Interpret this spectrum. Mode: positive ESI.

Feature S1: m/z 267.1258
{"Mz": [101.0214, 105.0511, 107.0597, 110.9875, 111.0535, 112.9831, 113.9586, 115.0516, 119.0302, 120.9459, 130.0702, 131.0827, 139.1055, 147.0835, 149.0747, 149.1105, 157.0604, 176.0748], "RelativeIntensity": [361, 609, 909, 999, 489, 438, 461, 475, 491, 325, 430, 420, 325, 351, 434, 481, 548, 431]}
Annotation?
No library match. No formula scored well. By mass alone: 107.0597 C6H7N2+. Elutes at 3.1 min.

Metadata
Listed for the study as a whole: rat, mouse
Mass spectrometer: 6530 QTOF/MS
Preparation in this study: Plasma samples from orally dosed animals analysed by LC-MS/MS on an Agilent 6530 QTOF.
Time: 1 h
Material: plasma
Data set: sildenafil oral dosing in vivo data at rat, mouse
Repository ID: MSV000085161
